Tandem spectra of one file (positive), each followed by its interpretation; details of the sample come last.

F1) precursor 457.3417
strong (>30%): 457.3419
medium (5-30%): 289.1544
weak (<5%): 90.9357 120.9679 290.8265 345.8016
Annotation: Ion formula probably C24H51NaO4P+. This scan alone may not settle the call. (p = 0.69). Elutes at 457 s.
Chance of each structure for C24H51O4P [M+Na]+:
- didodecyl hydrogen phosphate, CCCCCCCCCCCCOP(=O)(O)OCCCCCCCCCCCC: 0.14
- Tris(2-ethylhexyl)phosphate, CCCCC(CC)COP(=O)(OCC(CC)CCCC)OCC(CC)CCCC: 0.04
- not listed: 0.82

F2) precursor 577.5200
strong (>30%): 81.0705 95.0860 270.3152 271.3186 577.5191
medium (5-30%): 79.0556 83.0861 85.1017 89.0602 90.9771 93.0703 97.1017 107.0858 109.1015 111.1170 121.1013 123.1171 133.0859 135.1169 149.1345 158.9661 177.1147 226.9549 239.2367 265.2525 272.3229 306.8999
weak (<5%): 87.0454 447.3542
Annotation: Ion formula probably C37H69O4+. The call may need more than this one scan. (p = 0.56). Elutes at 464 s.

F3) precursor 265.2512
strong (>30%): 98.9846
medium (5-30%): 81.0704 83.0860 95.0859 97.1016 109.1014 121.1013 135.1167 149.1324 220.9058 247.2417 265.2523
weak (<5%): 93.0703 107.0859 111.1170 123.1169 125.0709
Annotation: Precursor loses H2O to 247.2417. Assigned ions: 247.2417 C18H31+, 95.0859 C7H11+, 81.0704 C6H9+. Ion formula C18H33O+; adduct and structure open. Some main peaks are unassigned, so the spectrum may be mixed. Elutes at 466 s.

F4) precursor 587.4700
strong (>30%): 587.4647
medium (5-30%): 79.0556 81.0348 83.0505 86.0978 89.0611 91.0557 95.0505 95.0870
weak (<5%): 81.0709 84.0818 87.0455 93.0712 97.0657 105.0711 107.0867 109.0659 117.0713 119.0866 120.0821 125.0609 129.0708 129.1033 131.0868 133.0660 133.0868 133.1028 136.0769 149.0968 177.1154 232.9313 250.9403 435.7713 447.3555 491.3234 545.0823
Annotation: Fragments with one fitting formula: 149.0968 C10H13O+, 129.1033 C6H13N2O+, 129.0708 C10H9+, 119.0866 C9H11+, 97.0657 C6H9O+. No confident formula. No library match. Elutes at 468 s.

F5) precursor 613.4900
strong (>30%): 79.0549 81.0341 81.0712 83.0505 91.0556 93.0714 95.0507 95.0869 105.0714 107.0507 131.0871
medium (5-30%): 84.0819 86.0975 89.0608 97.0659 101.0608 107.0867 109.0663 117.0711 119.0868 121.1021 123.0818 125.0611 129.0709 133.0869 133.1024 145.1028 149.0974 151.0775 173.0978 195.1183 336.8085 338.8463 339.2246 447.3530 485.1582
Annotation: Fragments with one fitting formula: 129.0709 C10H9+, 81.0341 C5H5O+, 79.0549 C6H7+. No confident formula. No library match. Elutes at 470 s.

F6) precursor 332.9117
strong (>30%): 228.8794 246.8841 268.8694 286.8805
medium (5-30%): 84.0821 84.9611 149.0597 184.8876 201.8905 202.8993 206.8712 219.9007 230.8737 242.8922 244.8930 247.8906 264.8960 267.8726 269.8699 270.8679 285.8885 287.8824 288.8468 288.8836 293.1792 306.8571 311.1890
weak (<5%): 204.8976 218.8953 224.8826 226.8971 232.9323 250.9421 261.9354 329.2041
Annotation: Likely inorganic or metal-containing ion. (p = 0.80). Elutes at 472 s.

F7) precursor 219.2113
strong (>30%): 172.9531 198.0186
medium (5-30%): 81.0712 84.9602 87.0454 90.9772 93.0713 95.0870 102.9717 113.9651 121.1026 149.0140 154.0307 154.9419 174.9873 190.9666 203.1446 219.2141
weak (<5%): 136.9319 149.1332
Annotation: Ion formula probably C16H27+. The call may need more than this one scan. Some main peaks are unassigned, so the spectrum may be mixed. Elutes at 477 s.

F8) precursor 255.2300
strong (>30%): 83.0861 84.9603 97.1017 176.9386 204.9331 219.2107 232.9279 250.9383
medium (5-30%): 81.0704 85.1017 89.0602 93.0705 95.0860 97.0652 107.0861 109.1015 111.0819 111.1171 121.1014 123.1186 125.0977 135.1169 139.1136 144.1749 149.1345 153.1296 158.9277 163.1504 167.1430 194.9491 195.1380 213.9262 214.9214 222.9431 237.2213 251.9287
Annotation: Precursor loses H2O to 237.2213, 2 H2O to 219.2107. Assigned ions: 219.2107 C16H27+, 97.1017 C7H13+, 83.0861 C6H11+. Ion formula C16H31O2+; adduct and structure open. Some main peaks are unassigned, so the spectrum may be mixed. Elutes at 478 s.

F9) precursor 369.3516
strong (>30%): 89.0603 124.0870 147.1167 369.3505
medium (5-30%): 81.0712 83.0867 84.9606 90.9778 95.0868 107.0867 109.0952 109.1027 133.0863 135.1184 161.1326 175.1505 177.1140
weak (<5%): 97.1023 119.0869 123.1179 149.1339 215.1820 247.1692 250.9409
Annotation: Fragments with one fitting formula: 161.1326 C12H17+, 147.1167 C11H15+, 124.0870 C6H10N3+, 89.0603 C4H9O2+. No confident formula. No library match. Elutes at 481 s.

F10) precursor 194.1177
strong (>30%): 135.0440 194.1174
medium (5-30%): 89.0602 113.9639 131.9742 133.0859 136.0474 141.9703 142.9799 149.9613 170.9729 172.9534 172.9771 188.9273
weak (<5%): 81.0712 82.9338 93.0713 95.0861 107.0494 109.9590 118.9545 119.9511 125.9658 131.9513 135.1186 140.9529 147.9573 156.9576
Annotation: Precursor loses C3H9N to 135.0440. Peaks explained: 135.0440 C8H7O2+, 107.0494 C7H7O+, 95.0861 C7H11+. Ion formula C11H16NO2+; adduct and structure open. Elutes at 496 s.

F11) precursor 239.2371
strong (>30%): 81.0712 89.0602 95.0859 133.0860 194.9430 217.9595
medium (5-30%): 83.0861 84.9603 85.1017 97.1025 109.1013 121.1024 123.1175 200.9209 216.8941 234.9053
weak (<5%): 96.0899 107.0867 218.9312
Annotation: Ion formula probably C16H31O+. This ion alone may not settle the call. Some main peaks are unassigned, so the spectrum may be mixed. Elutes at 499 s.

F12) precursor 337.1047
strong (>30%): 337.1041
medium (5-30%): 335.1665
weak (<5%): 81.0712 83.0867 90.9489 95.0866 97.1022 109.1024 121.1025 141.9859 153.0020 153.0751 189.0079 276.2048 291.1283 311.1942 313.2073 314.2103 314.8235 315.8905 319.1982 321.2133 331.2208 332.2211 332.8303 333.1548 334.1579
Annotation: Ion formula probably C18H18NaO5+. The call may need more than this one scan. Elutes at 501 s.

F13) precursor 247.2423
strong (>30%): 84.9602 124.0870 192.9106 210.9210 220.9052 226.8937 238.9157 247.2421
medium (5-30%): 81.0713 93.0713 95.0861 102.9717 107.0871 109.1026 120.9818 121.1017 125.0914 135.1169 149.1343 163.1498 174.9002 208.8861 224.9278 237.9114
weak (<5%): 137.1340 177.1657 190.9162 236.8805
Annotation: Ion formula probably C18H31+. This ion alone may not settle the call. Some main peaks are unassigned, so the spectrum may be mixed. Elutes at 502 s.

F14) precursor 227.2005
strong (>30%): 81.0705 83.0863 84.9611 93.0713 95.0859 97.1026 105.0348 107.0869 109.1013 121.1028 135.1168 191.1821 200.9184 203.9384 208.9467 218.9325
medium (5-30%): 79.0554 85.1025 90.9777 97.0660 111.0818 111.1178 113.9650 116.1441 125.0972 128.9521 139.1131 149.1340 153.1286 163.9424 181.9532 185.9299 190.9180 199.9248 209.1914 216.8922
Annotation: Precursor loses H2O to 209.1914. Fragments: 109.1013 C8H13+, 95.0859 C7H11+, 81.0705 C6H9+. Likely formula C14H26O2 ([M+H]+, ion C14H27O2+). Elutes at 509 s.

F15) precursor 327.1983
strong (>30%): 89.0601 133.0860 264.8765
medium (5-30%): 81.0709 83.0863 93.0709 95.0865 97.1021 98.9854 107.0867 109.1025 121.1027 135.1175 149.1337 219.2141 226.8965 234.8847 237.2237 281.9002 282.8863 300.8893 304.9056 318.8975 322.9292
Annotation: Assigned ions: 149.1337 C11H17+, 135.1175 C10H15+, 107.0867 C8H11+, 97.1021 C7H13+, 95.0865 C7H11+, 81.0709 C6H9+. Likely formula C18H30O3S ([M+H]+, ion C18H31O3S+). (p = 0.76). Elutes at 529 s.
Chance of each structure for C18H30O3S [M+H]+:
- Dodecylbenzenesulfonic acid, CCCCCCCCCCCCc1ccc(S(=O)(=O)O)cc1: 0.09
- 2-dodecylbenzenesulfonic acid, CCCCCCCCCCCCc1ccccc1S(=O)(=O)O: 0.06
- not listed: 0.85

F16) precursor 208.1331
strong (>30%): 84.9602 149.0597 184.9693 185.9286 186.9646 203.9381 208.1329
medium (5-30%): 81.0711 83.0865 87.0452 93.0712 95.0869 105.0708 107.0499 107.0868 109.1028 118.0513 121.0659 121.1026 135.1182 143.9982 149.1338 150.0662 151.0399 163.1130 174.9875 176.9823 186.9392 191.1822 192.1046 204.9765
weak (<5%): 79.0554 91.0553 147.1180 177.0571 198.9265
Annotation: Precursor loses C3H9N to 149.0597. Fragment formulas: 149.0597 C9H9O2+, 107.0499 C7H7O+, 87.0452 C4H7O2+. Ion formula probably C12H18NO2+. Some main peaks are unassigned, so the spectrum may be mixed. Elutes at 540 s.

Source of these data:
Species: Homo sapiens
Instrument: Q Exactive
Preparation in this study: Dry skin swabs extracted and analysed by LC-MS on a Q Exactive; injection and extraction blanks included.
This injection: clinical group: post rupture; material: skin swab, left hip (dry swab); time: 12 days since placement
Project: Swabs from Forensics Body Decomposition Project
Tags: Corpse, Swab, Decomposition
MassIVE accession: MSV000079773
